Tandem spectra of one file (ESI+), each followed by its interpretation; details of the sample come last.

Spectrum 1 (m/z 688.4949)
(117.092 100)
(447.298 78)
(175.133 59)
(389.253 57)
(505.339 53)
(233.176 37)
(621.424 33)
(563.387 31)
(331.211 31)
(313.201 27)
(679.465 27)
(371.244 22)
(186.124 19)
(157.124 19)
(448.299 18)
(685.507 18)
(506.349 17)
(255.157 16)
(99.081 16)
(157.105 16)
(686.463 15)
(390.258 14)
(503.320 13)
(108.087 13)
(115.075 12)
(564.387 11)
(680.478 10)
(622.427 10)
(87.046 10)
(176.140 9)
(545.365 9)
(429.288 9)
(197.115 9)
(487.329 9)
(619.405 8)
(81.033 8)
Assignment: Best ion formula, uncertain: C37H70NO10+. RT = 540 s.
Peak assignments: m/z 81.033 C5H5O+; m/z 99.081 C6H11O+; m/z 115.075 C6H11O2+; m/z 117.092 C6H13O2+; m/z 157.124 C9H17O2+; m/z 175.133 C9H19O3+; m/z 233.176 C12H25O4+; m/z 313.201 C17H29O5+; m/z 331.211 C17H31O6+; m/z 371.244 C20H35O6+; m/z 389.253 C20H37O7+; m/z 429.288 C23H41O7+; m/z 447.298 C23H43O8+; m/z 487.329 C26H47O8+; m/z 503.320 C26H47O9+ (C11H23NO lost); m/z 505.339 C26H49O9+ (C11H21NO lost); m/z 545.365 C29H53O9+ (C8H17NO lost); m/z 563.387 C29H55O10+ (C8H15N lost)

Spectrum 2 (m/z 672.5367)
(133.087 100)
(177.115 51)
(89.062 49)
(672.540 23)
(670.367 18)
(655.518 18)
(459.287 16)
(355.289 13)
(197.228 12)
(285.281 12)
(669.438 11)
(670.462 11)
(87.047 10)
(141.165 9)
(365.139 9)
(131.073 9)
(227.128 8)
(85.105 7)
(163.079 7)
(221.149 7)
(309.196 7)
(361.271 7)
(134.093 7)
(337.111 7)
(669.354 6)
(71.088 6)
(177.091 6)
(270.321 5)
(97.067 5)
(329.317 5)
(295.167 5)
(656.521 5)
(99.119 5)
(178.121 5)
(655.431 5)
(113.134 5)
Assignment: Best ion formula, uncertain: C38H74NO8+. A better scan would help confirm this. RT = 471 s.
Peak assignments: m/z 97.067 C6H9O+; m/z 99.119 C7H15+; m/z 113.134 C8H17+; m/z 141.165 C10H21+; m/z 177.091 C11H13O2+; m/z 197.228 C14H29+; m/z 227.128 C12H19O4+; m/z 285.281 C18H37O2+; m/z 295.167 C20H23O2+; m/z 361.271 C23H37O3+; m/z 655.518 C38H71O8+ (NH3 lost); m/z 672.540 C38H74NO8+ (precursor)

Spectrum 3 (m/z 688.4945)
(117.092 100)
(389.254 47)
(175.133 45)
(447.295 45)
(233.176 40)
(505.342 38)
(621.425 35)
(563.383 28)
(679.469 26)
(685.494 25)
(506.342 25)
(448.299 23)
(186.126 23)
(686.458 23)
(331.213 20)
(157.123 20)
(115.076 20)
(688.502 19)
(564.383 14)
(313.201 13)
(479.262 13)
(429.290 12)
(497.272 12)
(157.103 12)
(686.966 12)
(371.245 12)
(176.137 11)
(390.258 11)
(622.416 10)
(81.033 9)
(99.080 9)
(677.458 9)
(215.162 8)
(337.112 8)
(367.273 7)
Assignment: Best ion formula, uncertain: C37H70NO10+. RT = 539 s.
Peak assignments: m/z 81.033 C5H5O+; m/z 99.080 C6H11O+; m/z 115.076 C6H11O2+; m/z 117.092 C6H13O2+; m/z 157.103 C12H13+; m/z 157.123 C9H17O2+; m/z 175.133 C9H19O3+; m/z 233.176 C12H25O4+; m/z 313.201 C17H29O5+; m/z 331.213 C17H31O6+; m/z 371.245 C20H35O6+; m/z 389.254 C20H37O7+; m/z 429.290 C23H41O7+; m/z 447.295 C23H43O8+; m/z 505.342 C26H49O9+ (C11H21NO lost); m/z 563.383 C29H55O10+ (C8H15N lost); m/z 564.383 C28H54NO10+ (C9H16 lost); m/z 688.502 C37H70NO10+ (precursor)

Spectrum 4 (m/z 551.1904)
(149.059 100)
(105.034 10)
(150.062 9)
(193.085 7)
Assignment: Best ion formula, uncertain: C30H31O10+. A better scan would help confirm this. RT = 403 s.
Peak assignments: m/z 105.034 C7H5O+; m/z 149.059 C9H9O2+; m/z 193.085 C11H13O3+

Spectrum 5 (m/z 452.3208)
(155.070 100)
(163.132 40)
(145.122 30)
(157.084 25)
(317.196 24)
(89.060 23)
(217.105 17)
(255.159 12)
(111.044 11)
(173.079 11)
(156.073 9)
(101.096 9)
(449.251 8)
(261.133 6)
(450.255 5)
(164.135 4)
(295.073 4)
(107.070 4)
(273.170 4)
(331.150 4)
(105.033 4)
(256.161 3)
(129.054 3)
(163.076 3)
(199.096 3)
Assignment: [M+NH4]+ of C22H42O8; best candidate, uncertain: Bis[2-(2-butoxyethoxy)ethyl] hexandioate, CCCCOCCOCCOC(=O)CCCCC(=O)OCCOCCOCCCC. RT = 400 s.
Peak assignments: m/z 89.060 C4H9O2+; m/z 101.096 C6H13O+; m/z 111.044 C6H7O2+; m/z 145.122 C8H17O2+; m/z 155.070 C8H11O3+; m/z 157.084 C8H13O3+; m/z 163.132 C8H19O3+
Ranked candidates for C22H42O8 [M+NH4]+: Bis[2-(2-butoxyethoxy)ethyl] hexandioate, CCCCOCCOCCOC(=O)CCCCC(=O)OCCOCCOCCCC: 0.67; bis[2-[2-(2-methylpropoxy)ethoxy]ethyl] hexanedioate, CC(C)COCCOCCOC(=O)CCCCC(=O)OCCOCCOCC(C)C: 0.05; not listed: 0.28

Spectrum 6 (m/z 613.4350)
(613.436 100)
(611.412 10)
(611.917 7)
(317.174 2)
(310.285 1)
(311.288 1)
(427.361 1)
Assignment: Best ion formula, uncertain: C32H62NaO9+. Another ion of the same compound would help confirm this. RT = 511 s

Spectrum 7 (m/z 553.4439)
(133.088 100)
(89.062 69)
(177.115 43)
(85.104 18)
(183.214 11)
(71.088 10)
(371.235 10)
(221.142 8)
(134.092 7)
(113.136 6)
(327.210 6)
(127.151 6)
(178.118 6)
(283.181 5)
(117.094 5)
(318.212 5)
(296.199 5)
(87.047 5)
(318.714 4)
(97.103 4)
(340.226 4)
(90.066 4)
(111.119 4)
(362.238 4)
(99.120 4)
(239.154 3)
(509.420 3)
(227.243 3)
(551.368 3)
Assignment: Best ion formula, uncertain: C28H61N2O8+. Another ion of the same compound would help confirm this. RT = 445 s.
Peak assignments: m/z 97.103 C7H13+; m/z 327.210 C13H31N2O7+

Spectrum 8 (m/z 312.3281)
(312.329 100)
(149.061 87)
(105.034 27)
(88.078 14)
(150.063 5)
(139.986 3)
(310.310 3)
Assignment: Best ion formula, uncertain: C20H42NO+. A better scan would help confirm this. RT = 534 s

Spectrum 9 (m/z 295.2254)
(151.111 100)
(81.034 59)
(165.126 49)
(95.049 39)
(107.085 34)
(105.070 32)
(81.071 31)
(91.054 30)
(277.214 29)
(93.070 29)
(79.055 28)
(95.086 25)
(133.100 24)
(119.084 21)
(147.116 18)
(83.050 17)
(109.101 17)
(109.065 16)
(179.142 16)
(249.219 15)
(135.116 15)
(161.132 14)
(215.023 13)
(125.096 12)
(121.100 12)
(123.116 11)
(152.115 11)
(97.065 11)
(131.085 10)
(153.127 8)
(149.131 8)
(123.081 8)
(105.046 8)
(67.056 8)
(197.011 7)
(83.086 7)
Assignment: Likely the lipid FA 18:3;O (C18H30O3, [M+H]+). RT = 407 s.
Peak assignments: m/z 67.056 C5H7+; m/z 79.055 C6H7+; m/z 81.034 C5H5O+; m/z 81.071 C6H9+; m/z 83.050 C5H7O+; m/z 83.086 C6H11+; m/z 91.054 C7H7+; m/z 93.070 C7H9+; m/z 95.049 C6H7O+; m/z 95.086 C7H11+; m/z 97.065 C6H9O+ (C12H22O2 lost); m/z 105.070 C8H9+ (C10H22O3 lost); m/z 107.085 C8H11+ (C10H20O3 lost); m/z 109.065 C7H9O+ (C11H22O2 lost); m/z 109.101 C8H13+ (C10H18O3 lost); m/z 119.084 C9H11+ (C9H20O3 lost); m/z 121.100 C9H13+ (C9H18O3 lost); m/z 123.081 C8H11O+ (C10H20O2 lost); m/z 123.116 C9H15+ (C9H16O3 lost); m/z 125.096 C8H13O+ (C10H18O2 lost); m/z 131.085 C10H11+ (C8H20O3 lost); m/z 133.100 C10H13+ (C8H18O3 lost); m/z 135.116 C10H15+ (C8H16O3 lost); m/z 147.116 C11H15+ (C7H16O3 lost); m/z 151.111 C10H15O+ (C8H16O2 lost); m/z 153.127 C10H17O+ (C8H14O2 lost); m/z 161.132 C12H17+ (C6H14O3 lost); m/z 165.126 C11H17O+ (C7H14O2 lost); m/z 179.142 C12H19O+ (C6H12O2 lost); m/z 249.219 C17H29O+ (CH2O2 lost); m/z 277.214 C18H29O2+ (H2O lost)

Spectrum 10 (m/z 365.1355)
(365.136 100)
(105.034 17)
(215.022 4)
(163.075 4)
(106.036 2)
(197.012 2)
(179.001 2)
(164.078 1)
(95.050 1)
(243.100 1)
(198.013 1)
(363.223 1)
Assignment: [M+Na]+ of C20H22O5; best candidate, uncertain: Di(propylene glycol) dibenzoate, CC(COCC(C)OC(=O)c1ccccc1)OC(=O)c1ccccc1. Likely class: Benzene and substituted derivatives. RT = 395 s.
Peak assignments: m/z 95.050 C6H7O+; m/z 105.034 C7H5O+; m/z 365.136 C20H22NaO5+ (precursor)
Ranked candidates for C20H22O5 [M+Na]+: Di(propylene glycol) dibenzoate, CC(COCC(C)OC(=O)c1ccccc1)OC(=O)c1ccccc1: 0.55; 2-(2-benzoyloxypropoxy)propyl benzoate, CC(COC(=O)c1ccccc1)OCC(C)OC(=O)c1ccccc1: 0.16; 2-(1-benzoyloxypropan-2-yloxy)propyl benzoate, CC(COC(=O)c1ccccc1)OC(C)COC(=O)c1ccccc1: 0.07; not listed: 0.22

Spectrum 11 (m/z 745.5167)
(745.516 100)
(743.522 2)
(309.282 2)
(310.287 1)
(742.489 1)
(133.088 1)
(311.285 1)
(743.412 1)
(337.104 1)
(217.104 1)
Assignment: Best ion formula, uncertain: C38H74NaO12+. Another ion of the same compound would help confirm this. RT = 508 s

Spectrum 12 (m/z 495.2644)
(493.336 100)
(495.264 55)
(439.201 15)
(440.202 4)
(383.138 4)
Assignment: Best ion formula, uncertain: C30H40O4P+. A better scan would help confirm this. RT = 484 s

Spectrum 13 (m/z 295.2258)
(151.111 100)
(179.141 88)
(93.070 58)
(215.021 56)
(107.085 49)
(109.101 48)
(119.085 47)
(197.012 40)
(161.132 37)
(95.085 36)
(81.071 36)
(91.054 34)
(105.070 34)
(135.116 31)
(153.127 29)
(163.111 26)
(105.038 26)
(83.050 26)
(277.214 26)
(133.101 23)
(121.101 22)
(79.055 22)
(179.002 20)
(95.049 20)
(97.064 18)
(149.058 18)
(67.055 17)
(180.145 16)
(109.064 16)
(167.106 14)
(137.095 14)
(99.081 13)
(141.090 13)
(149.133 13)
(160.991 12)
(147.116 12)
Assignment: C18H31O3+; most likely C18H30O3 as [M+H]+. No structure assigned. RT = 403 s.
Peak assignments: m/z 67.055 C5H7+; m/z 79.055 C6H7+; m/z 81.071 C6H9+; m/z 83.050 C5H7O+; m/z 91.054 C7H7+; m/z 93.070 C7H9+; m/z 95.049 C6H7O+; m/z 95.085 C7H11+; m/z 97.064 C6H9O+ (C12H22O2 lost); m/z 99.081 C6H11O+ (C12H20O2 lost); m/z 105.070 C8H9+ (C10H22O3 lost); m/z 107.085 C8H11+ (C10H20O3 lost); m/z 109.064 C7H9O+ (C11H22O2 lost); m/z 109.101 C8H13+ (C10H18O3 lost); m/z 119.085 C9H11+ (C9H20O3 lost); m/z 121.101 C9H13+ (C9H18O3 lost); m/z 133.101 C10H13+ (C8H18O3 lost); m/z 135.116 C10H15+ (C8H16O3 lost); m/z 137.095 C9H13O+ (C9H18O2 lost); m/z 141.090 C8H13O2+ (C10H18O lost); m/z 147.116 C11H15+ (C7H16O3 lost); m/z 149.058 C9H9O2+ (C9H22O lost); m/z 149.133 C11H17+ (C7H14O3 lost); m/z 151.111 C10H15O+ (C8H16O2 lost); m/z 153.127 C10H17O+ (C8H14O2 lost); m/z 161.132 C12H17+ (C6H14O3 lost); m/z 163.111 C11H15O+ (C7H16O2 lost); m/z 167.106 C10H15O2+ (C8H16O lost); m/z 277.214 C18H29O2+ (H2O lost)

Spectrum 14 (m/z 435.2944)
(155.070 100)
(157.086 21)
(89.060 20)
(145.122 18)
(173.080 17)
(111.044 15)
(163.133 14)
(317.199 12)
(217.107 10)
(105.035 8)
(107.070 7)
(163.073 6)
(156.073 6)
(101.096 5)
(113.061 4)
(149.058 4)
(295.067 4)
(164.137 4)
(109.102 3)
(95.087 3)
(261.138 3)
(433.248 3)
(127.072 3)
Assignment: [M+H]+ of C22H42O8, probably Bis[2-(2-butoxyethoxy)ethyl] hexandioate, CCCCOCCOCCOC(=O)CCCCC(=O)OCCOCCOCCCC. RT = 402 s.
Peak assignments: m/z 89.060 C4H9O2+; m/z 101.096 C6H13O+; m/z 105.035 C7H5O+; m/z 107.070 C4H11O3+; m/z 111.044 C6H7O2+; m/z 113.061 C6H9O2+; m/z 145.122 C8H17O2+; m/z 155.070 C8H11O3+; m/z 157.086 C8H13O3+; m/z 163.133 C8H19O3+; m/z 173.080 C8H13O4+; m/z 217.107 C10H17O5+; m/z 317.199 C16H29O6+ (C6H14O2 lost)
Ranked candidates for C22H42O8 [M+H]+: Bis[2-(2-butoxyethoxy)ethyl] hexandioate, CCCCOCCOCCOC(=O)CCCCC(=O)OCCOCCOCCCC: 0.74; bis[2-[2-(2-methylpropoxy)ethoxy]ethyl] hexanedioate, CC(C)COCCOCCOC(=O)CCCCC(=O)OCCOCCOCC(C)C: 0.05; not listed: 0.21

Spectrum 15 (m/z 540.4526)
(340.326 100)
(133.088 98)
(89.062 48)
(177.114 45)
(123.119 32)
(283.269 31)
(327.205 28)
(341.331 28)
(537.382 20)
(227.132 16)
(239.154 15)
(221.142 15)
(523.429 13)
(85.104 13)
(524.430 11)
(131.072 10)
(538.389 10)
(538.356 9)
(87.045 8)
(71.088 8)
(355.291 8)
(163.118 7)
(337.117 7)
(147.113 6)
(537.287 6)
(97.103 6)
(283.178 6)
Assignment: Best ion formula, uncertain: C28H62NO8+. A better scan would help confirm this. RT = 468 s

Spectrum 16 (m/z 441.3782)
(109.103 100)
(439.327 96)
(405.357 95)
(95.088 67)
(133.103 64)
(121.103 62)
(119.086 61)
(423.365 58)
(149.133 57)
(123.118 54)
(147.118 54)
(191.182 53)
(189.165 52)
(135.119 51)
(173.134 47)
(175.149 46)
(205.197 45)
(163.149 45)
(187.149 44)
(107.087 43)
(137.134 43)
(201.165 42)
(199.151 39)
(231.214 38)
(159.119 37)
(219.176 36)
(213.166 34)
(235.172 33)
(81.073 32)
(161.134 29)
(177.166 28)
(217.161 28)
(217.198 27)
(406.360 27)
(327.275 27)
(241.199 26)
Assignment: Best ion formula, uncertain: C30H49O2+. A better scan would help confirm this. RT = 503 s.
Peak assignments: m/z 107.087 C8H11+; m/z 109.103 C8H13+; m/z 119.086 C9H11+; m/z 121.103 C9H13+; m/z 123.118 C9H15+; m/z 133.103 C10H13+; m/z 135.119 C10H15+; m/z 137.134 C10H17+; m/z 147.118 C11H15+; m/z 149.133 C11H17+; m/z 159.119 C12H15+; m/z 161.134 C12H17+; m/z 163.149 C12H19+; m/z 173.134 C13H17+; m/z 175.149 C13H19+; m/z 177.166 C13H21+; m/z 187.149 C14H19+; m/z 189.165 C14H21+; m/z 191.182 C14H23+; m/z 199.151 C15H19+; m/z 201.165 C15H21+; m/z 205.197 C15H25+; m/z 213.166 C16H21+; m/z 217.161 C15H21O+; m/z 217.198 C16H25+; m/z 219.176 C15H23O+; m/z 231.214 C17H27+; m/z 235.172 C15H23O2+; m/z 405.357 C30H45+ (2 H2O lost); m/z 423.365 C30H47O+ (H2O lost)

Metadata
Organism or sample type: Homo sapiens
Mass spectrometer: maXis
Preparation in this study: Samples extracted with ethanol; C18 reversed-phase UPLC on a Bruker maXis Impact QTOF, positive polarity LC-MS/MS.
Method: C18 RP-UPLC maXis Impact positive mode
Material: oral cavity swab
Clinical group: healthy late preterm infant
